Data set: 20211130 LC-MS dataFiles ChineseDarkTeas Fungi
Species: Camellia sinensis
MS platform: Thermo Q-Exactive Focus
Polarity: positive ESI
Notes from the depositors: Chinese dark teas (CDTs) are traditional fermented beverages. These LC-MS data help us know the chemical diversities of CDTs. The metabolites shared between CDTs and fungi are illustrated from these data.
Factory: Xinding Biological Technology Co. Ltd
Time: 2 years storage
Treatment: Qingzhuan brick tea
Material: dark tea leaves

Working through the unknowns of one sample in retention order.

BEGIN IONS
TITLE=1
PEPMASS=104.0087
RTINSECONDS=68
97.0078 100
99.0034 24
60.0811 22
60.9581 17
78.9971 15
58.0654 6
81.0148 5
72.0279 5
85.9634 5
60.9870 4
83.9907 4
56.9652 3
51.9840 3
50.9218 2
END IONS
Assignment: Unknown.

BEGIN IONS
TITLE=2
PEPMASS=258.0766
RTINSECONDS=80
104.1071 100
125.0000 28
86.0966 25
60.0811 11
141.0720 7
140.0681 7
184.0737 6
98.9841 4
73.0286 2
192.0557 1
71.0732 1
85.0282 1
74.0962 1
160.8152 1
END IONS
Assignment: Fragments with one fitting formula: 104.1071 C5H14NO+, 60.0811 C3H10N+. Possible markers: 104.1071 (choline).

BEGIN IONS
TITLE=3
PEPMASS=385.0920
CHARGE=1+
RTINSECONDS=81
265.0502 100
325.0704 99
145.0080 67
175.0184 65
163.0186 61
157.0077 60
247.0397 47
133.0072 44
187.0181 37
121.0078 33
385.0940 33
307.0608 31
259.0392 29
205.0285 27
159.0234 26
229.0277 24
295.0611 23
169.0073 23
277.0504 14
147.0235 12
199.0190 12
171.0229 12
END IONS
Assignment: Losses from the precursor: C2H4O2 to 325.0704, C6H12O6 to 205.0285. Fragments: 325.0704 C18H13O6+, 307.0608 C18H11O5+, 295.0611 C17H11O5+, 265.0502 C16H9O4+. Ion formula probably C20H17O8+.

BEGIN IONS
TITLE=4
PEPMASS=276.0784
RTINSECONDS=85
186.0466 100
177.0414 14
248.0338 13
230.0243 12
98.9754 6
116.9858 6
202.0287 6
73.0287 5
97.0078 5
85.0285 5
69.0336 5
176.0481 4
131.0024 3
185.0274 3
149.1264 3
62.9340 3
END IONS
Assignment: Ranked ion formulas (unconfirmed): C14H15NO3P+ (score 0.46, explains 41%).

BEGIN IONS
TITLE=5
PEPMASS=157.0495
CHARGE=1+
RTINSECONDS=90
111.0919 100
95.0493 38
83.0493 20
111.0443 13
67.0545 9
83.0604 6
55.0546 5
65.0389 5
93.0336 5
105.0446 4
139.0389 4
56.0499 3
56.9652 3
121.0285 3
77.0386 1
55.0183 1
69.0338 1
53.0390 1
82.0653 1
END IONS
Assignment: Losses from the precursor: CH2O2 to 111.0443, C2H2O3 to 83.0493. Main product ions: 111.0443 C6H7O2+, 95.0493 C6H7O+, 83.0493 C5H7O+, 67.0545 C5H7+, 65.0389 C5H5+, 55.0546 C4H7+. Composition C7H9O4+; not identified further. Possibly formed in the source.

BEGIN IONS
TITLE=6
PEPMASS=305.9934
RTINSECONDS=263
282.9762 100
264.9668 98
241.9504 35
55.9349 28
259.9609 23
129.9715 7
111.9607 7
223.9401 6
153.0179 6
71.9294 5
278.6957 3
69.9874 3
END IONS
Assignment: Likely inorganic or metal-containing ion.

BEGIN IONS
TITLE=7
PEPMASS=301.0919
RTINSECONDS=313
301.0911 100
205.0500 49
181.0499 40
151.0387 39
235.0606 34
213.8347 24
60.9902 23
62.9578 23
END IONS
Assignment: Assigned ions: 205.0500 C11H9O4+, 181.0499 C9H9O4+. Ion formula probably C13H17O8+.

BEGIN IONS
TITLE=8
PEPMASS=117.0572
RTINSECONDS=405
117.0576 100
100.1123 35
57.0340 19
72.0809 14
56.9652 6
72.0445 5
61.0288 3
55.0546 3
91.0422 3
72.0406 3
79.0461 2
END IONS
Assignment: Fragments with one fitting formula: 55.0546 C4H7+.

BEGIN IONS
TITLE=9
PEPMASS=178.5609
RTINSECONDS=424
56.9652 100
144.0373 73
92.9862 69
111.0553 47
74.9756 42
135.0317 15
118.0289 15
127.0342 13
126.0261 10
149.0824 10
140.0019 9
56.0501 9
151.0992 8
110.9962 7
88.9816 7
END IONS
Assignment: Not annotated.

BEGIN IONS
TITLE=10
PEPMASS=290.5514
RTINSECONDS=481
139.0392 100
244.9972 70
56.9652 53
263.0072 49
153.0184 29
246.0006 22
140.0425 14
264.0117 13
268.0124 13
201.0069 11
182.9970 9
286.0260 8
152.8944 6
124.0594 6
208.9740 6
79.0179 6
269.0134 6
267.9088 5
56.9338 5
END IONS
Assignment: Fragments with one fitting formula: 79.0179 C5H3O+.

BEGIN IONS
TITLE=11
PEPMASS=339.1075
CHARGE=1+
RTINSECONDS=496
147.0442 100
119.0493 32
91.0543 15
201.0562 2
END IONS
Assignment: Peaks explained: 147.0442 C9H7O2+, 119.0493 C8H7O+. [M+H]+ of C16H18O8; a weak lead is 4-P-Coumaroylquinic acid, O=C(C=Cc1ccc(O)cc1)OC1C(O)CC(O)(C(=O)O)CC1O or something close to it.
Candidates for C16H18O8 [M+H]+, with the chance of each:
  O=C(C=Cc1ccc(O)cc1)OC1CC(O)(C(=O)O)CC(O)C1O (0.30)
  4-P-Coumaroylquinic acid, O=C(C=Cc1ccc(O)cc1)OC1C(O)CC(O)(C(=O)O)CC1O (0.12)
  none of these (0.58)

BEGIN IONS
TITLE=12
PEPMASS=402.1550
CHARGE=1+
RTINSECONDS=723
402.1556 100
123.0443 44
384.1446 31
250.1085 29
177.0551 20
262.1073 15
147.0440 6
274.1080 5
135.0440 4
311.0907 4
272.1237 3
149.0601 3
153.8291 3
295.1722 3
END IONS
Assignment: Losses from the precursor: H2O to 384.1446. Main product ions: 384.1446 C21H22NO6+, 123.0443 C7H7O2+. [M+H]+ of C21H23NO7; best candidate, uncertain: Puerins I-IV, CCN1C(=O)CCC1c1c(O)cc(O)c2c1OC(c1ccc(O)c(O)c1)C(O)C2. Class: Flavonoids.
Candidates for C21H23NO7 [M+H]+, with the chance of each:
  Puerins I-IV, CCN1C(=O)CCC1c1c(O)cc(O)c2c1OC(c1ccc(O)c(O)c1)C(O)C2 (0.60)
  CCN1C(=O)CCC1c1c(O)cc2c(c1O)CC(O)C(c1ccc(O)c(O)c1)O2 (in silico) (0.03)
  none of these (0.37)

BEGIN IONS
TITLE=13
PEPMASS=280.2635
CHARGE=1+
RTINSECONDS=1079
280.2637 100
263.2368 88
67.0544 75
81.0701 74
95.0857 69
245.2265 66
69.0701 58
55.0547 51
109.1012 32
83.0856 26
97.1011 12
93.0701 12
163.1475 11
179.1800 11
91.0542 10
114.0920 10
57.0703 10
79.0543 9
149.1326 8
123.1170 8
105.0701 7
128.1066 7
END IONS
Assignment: Losses from the precursor: NH3 to 263.2368, H2O + NH3 to 245.2265. Fragments: 263.2368 C18H31O+, 67.0544 C5H7+. A weak lead: FA 18:2 amide, C18H33NO, [M+H]+.

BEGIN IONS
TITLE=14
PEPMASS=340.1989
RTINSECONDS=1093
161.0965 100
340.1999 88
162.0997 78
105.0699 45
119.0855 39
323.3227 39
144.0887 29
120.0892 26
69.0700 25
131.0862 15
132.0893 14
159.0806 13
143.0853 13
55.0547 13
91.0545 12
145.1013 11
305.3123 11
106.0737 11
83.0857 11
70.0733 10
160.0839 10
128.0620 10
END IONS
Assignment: Fragments with one fitting formula: 119.0855 C9H11+, 105.0699 C8H9+, 69.0700 C5H9+.

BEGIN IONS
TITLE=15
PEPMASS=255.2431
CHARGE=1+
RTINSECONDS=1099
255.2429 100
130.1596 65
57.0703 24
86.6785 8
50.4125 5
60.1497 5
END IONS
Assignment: Peaks explained: 130.1596 C8H20N+, 57.0703 C4H9+. Ion C15H31N2O+, likely [M+H]+ of C15H30N2O; structure open. Class: Organic carbonic acids and derivatives.
Candidates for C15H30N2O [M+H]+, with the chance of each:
  1,1-dibutyl-3-cyclohexylurea, CCCCN(CCCC)C(=O)NC1CCCCC1 (0.07)
  3-cyclohexyl-1,1-bis(2-methylpropyl)urea, CC(C)CN(CC(C)C)C(=O)NC1CCCCC1 (0.05)
  none of these (0.88)

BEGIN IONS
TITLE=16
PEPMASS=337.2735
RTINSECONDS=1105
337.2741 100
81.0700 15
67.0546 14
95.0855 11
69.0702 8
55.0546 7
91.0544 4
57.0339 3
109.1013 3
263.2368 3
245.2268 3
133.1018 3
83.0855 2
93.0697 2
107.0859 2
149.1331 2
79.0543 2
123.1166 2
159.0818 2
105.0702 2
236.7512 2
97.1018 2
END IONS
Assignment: Main product ions: 81.0700 C6H9+, 67.0546 C5H7+. A weak lead: MG 18:2, C21H38O4, [M+H-H2O]+.

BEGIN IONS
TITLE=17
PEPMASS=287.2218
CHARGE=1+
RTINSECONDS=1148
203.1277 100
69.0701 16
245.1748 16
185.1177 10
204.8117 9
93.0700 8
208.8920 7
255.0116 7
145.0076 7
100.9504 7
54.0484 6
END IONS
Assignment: Losses from the precursor: C3H6 to 245.1748. Main product ions: 245.1748 C13H25O4+, 203.1277 C10H19O4+, 185.1177 C10H17O3+, 93.0700 C7H9+, 69.0701 C5H9+. Ion C16H31O4+, likely [M+H]+ of C16H30O4; structure open. Class: Fatty Acyls.
Candidates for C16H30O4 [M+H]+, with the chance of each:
  Diisopropyl sebacate, CC(C)OC(=O)CCCCCCCCC(=O)OC(C)C (0.30)
  none of these (0.70)

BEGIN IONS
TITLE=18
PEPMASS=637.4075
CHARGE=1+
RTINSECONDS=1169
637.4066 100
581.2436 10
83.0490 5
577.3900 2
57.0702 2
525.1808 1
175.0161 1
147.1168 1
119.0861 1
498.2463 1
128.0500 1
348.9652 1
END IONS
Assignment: Fragments with one fitting formula: 147.1168 C11H15+, 83.0490 C5H7O+, 57.0702 C4H9+.

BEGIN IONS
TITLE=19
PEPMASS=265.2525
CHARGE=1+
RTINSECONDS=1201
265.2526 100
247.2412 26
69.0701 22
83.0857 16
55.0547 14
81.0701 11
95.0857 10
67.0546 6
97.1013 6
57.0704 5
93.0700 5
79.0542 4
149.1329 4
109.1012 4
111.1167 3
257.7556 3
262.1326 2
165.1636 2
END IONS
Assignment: Losses from the precursor: H2O to 247.2412. Assigned ions: 83.0857 C6H11+, 69.0701 C5H9+, 55.0547 C4H7+. Composition C18H33O+; not identified further. Class: Fatty Acyls.

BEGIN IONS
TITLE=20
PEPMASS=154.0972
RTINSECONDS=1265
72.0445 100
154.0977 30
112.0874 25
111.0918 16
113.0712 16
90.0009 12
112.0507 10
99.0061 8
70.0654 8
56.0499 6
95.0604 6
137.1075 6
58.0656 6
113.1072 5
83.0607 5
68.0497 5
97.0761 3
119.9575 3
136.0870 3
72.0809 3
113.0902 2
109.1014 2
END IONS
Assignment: Losses from the precursor: C2H2O to 112.0874, C3H6 to 112.0507, HNCO to 111.0918. Main product ions: 113.0712 C5H9N2O+, 112.0874 C5H10N3+, 111.0918 C6H11N2+, 72.0445 C3H6NO+. Ion C7H12N3O+, likely [M+H]+ of C7H11N3O; structure open.

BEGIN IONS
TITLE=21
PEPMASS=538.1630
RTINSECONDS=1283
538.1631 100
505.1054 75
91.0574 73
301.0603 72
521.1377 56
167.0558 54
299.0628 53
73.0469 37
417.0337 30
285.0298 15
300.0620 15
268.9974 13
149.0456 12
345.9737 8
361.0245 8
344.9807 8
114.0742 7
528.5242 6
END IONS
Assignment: Losses from the precursor: NH3 to 521.1377. Fragments with one fitting formula: 149.0456 C6H5N4O+.

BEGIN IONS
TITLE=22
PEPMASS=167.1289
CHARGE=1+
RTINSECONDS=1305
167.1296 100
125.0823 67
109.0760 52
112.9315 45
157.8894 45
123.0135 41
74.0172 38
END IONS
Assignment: Losses from the precursor: C3H6 to 125.0823. Composition C8H15N4+; not identified further. This scan alone may not settle the call.
